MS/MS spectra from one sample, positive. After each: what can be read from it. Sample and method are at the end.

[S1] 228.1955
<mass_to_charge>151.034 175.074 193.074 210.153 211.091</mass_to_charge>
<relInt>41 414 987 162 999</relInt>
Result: Best ion formula, uncertain: C13H26NO2+. This scan alone may not settle the call. Some main peaks are unassigned, so the spectrum may be mixed. Eluted at 10.2 min.

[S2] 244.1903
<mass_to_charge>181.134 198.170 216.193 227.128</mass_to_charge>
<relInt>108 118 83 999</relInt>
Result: Composition C13H26NO3+; not identified further. This scan alone may not settle the call. Some main peaks are unassigned, so the spectrum may be mixed. Eluted at 10.3 min.

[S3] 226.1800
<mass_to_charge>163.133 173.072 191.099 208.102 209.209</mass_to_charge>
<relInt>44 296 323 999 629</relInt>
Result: Composition C13H24NO2+; not identified further. This scan alone may not settle the call. Some main peaks are unassigned, so the spectrum may be mixed. Eluted at 10.3 min.

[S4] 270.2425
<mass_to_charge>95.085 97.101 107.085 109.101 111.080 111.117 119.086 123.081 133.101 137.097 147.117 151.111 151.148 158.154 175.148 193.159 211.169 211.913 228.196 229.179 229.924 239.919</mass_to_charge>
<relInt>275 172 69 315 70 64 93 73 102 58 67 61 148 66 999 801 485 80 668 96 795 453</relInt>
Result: Composition C16H32NO2+; not identified further. This scan alone may not settle the call. (p = 0.95). Eluted at 10.3 min.
Assigned peaks: 228.196 = C13H26NO2+ loss of C3H6; 211.169 = C13H23O2+ loss of C3H9N; 193.159 = C13H21O+ loss of C3H11NO; 175.148 = C13H19+ loss of C3H13NO2; 158.154 = C9H20NO+; 151.148 = C11H19+; 147.117 = C11H15+; 137.097 = C9H13O+; 133.101 = C10H13+; 123.081 = C8H11O+; 119.086 = C9H11+; 111.117 = C8H15+; 111.080 = C7H11O+; 109.101 = C8H13+; 107.085 = C8H11+; 97.101 = C7H13+; 95.085 = C7H11+

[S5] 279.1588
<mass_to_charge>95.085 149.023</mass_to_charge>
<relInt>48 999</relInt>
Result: [M+H]+ of C16H22O4; a weak lead is Dibutyl phthalate, CCCCOC(=O)c1ccccc1C(=O)OCCCC or something close to it. (p = 0.51). Eluted at 10.4 min.
Structure candidates for C16H22O4 [M+H]+, most likely first: Dibutyl phthalate, CCCCOC(=O)c1ccccc1C(=O)OCCCC, p=0.51; Diisobutyl phthalate, CC(C)COC(=O)c1ccccc1C(=O)OCC(C)C, p=0.07; MEHP, CCCCC(CC)COC(=O)c1ccccc1C(=O)O, p=0.05; not listed, p=0.37
Assigned peaks: 149.023 = C8H5O3+; 95.085 = C7H11+

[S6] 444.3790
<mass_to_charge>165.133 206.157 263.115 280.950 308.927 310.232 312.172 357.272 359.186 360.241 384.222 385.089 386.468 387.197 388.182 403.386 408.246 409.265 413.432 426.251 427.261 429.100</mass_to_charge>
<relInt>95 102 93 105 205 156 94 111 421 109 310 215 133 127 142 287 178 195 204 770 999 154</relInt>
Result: Reads as siloxane background ion. This scan alone may not settle the call. (p = 0.93). Eluted at 10.4 min.

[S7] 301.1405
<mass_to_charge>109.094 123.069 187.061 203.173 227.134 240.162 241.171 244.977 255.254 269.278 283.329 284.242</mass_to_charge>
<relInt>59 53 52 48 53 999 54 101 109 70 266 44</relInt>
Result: Composition C16H22NaO4+; not identified further. Another ion of the same compound would help confirm this. Eluted at 10.4 min.

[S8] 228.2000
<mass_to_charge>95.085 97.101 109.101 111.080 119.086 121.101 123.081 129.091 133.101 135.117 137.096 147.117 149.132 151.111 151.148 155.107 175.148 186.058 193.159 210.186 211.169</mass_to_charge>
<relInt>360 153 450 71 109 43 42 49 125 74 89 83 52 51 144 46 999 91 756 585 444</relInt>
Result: No confident match or formula. Eluted at 10.4 min.

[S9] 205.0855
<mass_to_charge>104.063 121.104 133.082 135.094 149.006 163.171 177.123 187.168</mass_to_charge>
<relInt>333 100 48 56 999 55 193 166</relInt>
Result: Best ion formula, uncertain: C12H13O3+. This scan alone may not settle the call. Some main peaks are unassigned, so the spectrum may be mixed. Eluted at 10.5 min.

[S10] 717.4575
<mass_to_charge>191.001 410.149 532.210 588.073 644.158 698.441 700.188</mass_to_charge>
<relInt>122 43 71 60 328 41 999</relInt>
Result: Best ion formula, uncertain: C42H61N4O6+. This scan alone may not settle the call. Some main peaks are unassigned, so the spectrum may be mixed. Eluted at 10.5 min.

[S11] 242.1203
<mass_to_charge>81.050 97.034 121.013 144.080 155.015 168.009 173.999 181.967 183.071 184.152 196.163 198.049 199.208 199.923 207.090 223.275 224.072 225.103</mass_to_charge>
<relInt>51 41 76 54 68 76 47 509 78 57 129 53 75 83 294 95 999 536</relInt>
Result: Best ion formula, uncertain: C12H20NO2S+. This scan alone may not settle the call. Some main peaks are unassigned, so the spectrum may be mixed. Eluted at 10.6 min.

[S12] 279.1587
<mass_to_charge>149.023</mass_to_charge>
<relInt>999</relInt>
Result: [M+H]+ of C16H22O4; a weak lead is Dibutyl phthalate, CCCCOC(=O)c1ccccc1C(=O)OCCCC or something close to it. Class: Benzene and substituted derivatives. (p = 0.52). Eluted at 10.7 min.
Structure candidates for C16H22O4 [M+H]+, most likely first: Dibutyl phthalate, CCCCOC(=O)c1ccccc1C(=O)OCCCC, p=0.52; Diisobutyl phthalate, CC(C)COC(=O)c1ccccc1C(=O)OCC(C)C, p=0.07; MEHP, CCCCC(CC)COC(=O)c1ccccc1C(=O)O, p=0.05; not listed, p=0.36
Assigned peaks: 149.023 = C8H5O3+

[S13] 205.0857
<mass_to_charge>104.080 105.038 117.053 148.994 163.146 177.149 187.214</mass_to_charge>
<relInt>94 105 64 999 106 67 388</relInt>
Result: Best ion formula, uncertain: C12H13O3+. This scan alone may not settle the call. Some main peaks are unassigned, so the spectrum may be mixed. Eluted at 11.1 min.

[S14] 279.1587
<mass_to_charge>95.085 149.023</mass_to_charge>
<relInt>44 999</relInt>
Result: [M+H]+ of C16H22O4; a weak lead is Dibutyl phthalate, CCCCOC(=O)c1ccccc1C(=O)OCCCC or something close to it. (p = 0.52). Eluted at 11.2 min.
Structure candidates for C16H22O4 [M+H]+, most likely first: Dibutyl phthalate, CCCCOC(=O)c1ccccc1C(=O)OCCCC, p=0.52; Diisobutyl phthalate, CC(C)COC(=O)c1ccccc1C(=O)OCC(C)C, p=0.07; MEHP, CCCCC(CC)COC(=O)c1ccccc1C(=O)O, p=0.05; not listed, p=0.36
Assigned peaks: 149.023 = C8H5O3+; 95.085 = C7H11+

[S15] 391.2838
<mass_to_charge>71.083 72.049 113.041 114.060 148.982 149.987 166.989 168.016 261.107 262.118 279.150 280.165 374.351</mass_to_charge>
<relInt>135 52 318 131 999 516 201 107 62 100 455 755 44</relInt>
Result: Best ion formula, uncertain: C24H39O4+. This scan alone may not settle the call. Some main peaks are unassigned, so the spectrum may be mixed. Eluted at 11.2 min.

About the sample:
Organism: Homo sapiens
MS platform: LTQ Velos ETD
This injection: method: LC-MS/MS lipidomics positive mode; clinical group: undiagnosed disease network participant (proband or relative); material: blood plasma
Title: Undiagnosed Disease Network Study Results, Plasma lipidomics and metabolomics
